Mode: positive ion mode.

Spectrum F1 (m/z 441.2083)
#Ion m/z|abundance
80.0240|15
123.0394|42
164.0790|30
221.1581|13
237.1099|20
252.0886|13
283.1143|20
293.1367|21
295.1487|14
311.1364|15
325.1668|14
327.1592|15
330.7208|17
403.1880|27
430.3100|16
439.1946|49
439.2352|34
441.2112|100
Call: Small ions: 80.0240 C3H2N3+. No formula scored well. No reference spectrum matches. RT = 797 s

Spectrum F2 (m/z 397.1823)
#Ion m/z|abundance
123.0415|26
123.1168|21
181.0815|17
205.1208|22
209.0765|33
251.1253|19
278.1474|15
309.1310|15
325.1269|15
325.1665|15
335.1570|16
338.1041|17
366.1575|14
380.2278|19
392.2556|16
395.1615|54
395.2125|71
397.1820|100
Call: Ion formula probably C18H30NaO8+. A better scan would help confirm this. RT = 797 s

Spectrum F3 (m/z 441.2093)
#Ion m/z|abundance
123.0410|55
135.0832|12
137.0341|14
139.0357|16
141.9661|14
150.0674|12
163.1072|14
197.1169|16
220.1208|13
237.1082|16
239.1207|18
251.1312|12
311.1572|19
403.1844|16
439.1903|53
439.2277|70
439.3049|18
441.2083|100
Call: Small ions: 163.1072 C6H15N2O3+. No formula scored well. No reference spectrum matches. RT = 798 s

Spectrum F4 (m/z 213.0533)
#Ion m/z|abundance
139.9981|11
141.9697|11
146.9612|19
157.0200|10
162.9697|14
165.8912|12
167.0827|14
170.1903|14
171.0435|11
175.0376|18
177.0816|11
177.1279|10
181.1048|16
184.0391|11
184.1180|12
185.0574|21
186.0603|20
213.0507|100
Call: Neutral losses: CO to 185.0574, C2H2O to 171.0435. No formula scored well. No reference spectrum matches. RT = 798 s

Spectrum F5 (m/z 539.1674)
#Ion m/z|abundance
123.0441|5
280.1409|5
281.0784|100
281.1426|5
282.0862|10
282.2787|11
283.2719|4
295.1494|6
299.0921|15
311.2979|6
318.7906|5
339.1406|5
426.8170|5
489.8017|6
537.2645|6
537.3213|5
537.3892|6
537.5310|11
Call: Ion formula probably C30H28NaO8+. RT = 799 s.
Annotated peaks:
281.0784: C17H13O4+
123.0441: C7H7O2+

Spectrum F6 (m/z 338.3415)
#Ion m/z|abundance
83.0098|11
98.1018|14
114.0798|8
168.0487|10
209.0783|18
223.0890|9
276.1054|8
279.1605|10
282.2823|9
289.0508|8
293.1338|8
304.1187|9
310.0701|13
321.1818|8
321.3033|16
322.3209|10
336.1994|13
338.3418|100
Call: The ion is C22H44NO+. A better scan would help confirm this. RT = 800 s

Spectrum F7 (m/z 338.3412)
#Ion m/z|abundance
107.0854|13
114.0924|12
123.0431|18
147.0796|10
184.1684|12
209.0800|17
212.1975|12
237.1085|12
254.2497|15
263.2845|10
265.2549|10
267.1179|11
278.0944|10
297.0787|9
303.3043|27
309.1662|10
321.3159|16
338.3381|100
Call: Ion formula probably C22H44NO+. RT = 801 s

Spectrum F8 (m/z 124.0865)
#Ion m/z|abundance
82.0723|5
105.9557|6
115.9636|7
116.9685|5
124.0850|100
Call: Ion formula probably C6H10N3+. RT = 802 s

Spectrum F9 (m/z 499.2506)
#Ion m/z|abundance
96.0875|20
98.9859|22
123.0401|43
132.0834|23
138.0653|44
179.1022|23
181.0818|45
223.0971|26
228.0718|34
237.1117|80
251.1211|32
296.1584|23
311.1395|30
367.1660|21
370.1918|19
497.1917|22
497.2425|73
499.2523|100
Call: Small ions: 138.0653 C6H8N3O+. No formula scored well. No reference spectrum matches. RT = 803 s

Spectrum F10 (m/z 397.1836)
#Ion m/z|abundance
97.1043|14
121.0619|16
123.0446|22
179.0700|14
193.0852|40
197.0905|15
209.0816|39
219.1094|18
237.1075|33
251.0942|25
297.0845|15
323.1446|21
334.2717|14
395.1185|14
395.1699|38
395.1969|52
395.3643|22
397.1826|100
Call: Ion formula probably C18H30NaO8+. A better scan would help confirm this. RT = 806 s

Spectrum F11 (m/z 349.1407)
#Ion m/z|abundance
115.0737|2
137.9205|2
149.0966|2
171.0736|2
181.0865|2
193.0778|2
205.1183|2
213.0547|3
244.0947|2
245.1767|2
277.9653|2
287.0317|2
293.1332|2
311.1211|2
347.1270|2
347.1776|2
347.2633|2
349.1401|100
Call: The ion is C20H22NaO4+. This ion alone may not settle the call. RT = 808 s

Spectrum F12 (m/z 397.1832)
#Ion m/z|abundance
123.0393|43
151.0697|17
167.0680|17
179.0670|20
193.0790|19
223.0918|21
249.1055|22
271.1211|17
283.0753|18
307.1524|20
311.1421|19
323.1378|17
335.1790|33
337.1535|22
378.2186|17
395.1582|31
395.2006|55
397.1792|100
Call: Ion formula probably C18H30NaO8+. A better scan would help confirm this. Much of the strong signal is not assigned to this ion. RT = 809 s

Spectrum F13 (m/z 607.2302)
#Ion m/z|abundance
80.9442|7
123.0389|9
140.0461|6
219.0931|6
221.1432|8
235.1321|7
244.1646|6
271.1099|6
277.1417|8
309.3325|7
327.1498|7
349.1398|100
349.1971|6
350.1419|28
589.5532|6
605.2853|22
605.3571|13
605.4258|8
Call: Candidate ion formulas, none certain: C29H39N2O10S+ 0.18. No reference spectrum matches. RT = 811 s

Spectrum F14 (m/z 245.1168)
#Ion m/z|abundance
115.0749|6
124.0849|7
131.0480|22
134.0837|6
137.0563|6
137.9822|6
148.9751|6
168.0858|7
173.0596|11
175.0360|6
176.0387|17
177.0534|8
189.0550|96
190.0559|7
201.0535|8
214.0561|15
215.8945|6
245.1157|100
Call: The ion is C15H17O3+. RT = 812 s

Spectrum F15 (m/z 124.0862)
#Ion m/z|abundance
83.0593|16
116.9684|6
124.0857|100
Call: Ion formula probably C6H10N3+. A better scan would help confirm this. RT = 812 s.
Annotated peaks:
124.0857: precursor
83.0593: C4H7N2+

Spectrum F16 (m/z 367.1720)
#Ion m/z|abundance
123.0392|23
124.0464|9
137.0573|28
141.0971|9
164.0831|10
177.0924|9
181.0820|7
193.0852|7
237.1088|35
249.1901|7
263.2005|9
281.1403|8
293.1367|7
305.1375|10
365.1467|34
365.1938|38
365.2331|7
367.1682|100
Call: No formula scored well. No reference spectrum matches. RT = 814 s

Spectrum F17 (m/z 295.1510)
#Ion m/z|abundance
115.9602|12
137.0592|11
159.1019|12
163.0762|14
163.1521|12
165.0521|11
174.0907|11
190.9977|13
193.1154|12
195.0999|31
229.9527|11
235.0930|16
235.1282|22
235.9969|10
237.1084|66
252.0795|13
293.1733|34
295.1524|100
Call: Neutral losses: C2H4O2 to 235.1282. No formula scored well. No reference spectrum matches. RT = 814 s

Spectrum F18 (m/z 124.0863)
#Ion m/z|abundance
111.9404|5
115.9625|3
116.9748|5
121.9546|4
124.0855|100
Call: Ion formula probably C6H10N3+. A better scan would help confirm this. RT = 814 s

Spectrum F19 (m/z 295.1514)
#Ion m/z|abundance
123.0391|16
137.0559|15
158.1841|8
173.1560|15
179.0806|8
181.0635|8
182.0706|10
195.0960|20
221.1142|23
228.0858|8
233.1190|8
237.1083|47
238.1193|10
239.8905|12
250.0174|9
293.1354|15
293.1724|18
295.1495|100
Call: Ion formula probably C14H24NaO5+. A better scan would help confirm this. RT = 815 s

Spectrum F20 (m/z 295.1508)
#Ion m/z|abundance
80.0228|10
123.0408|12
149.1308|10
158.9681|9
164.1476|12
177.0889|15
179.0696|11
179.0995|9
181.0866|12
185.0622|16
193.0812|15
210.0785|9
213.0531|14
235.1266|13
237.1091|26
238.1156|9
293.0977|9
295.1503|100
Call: Ion formula probably C14H24NaO5+. A better scan would help confirm this. RT = 816 s

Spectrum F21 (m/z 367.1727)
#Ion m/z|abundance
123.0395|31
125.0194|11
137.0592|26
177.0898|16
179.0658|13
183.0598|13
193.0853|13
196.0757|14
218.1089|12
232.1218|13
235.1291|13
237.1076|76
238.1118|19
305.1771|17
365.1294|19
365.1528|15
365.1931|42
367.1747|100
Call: Neutral losses: C5H8O4 to 235.1291. Small ions: 137.0592 C8H9O2+. No formula scored well. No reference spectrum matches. RT = 816 s

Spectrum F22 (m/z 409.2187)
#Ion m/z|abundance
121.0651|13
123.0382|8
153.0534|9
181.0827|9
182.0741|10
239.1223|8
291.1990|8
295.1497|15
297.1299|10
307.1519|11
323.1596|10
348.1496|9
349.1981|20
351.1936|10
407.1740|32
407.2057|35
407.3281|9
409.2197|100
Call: Small ions: 153.0534 C8H9O3+. No formula scored well. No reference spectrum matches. RT = 817 s

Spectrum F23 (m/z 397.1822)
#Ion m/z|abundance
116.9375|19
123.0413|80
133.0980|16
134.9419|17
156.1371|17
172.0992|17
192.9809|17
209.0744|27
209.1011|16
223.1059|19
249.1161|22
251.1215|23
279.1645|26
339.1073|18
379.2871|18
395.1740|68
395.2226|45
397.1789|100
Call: Ion formula probably C18H30NaO8+. A better scan would help confirm this. Much of the strong signal is not assigned to this ion. RT = 818 s

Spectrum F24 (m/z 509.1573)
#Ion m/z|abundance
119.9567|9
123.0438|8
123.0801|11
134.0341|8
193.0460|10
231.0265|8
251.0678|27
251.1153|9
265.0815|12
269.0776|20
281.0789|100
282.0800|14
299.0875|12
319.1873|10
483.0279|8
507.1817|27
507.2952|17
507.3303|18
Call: Small ions: 123.0801 C8H11O+, 123.0438 C7H7O2+. No formula scored well. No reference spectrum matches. RT = 822 s

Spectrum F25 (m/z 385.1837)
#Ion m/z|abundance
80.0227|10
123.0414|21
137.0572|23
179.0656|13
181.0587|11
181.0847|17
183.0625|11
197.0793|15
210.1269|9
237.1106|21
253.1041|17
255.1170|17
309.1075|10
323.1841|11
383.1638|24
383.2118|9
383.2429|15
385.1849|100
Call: Ion formula probably C19H29O8+. A better scan would help confirm this. RT = 825 s

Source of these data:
Organism or sample type: Citrus sinensis
Mass spectrometer: maXis 4G
Preparation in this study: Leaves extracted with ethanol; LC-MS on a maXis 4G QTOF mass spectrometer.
Material: leaf
Method: maXis 4G LC-MS
Extract: ethanol
Study: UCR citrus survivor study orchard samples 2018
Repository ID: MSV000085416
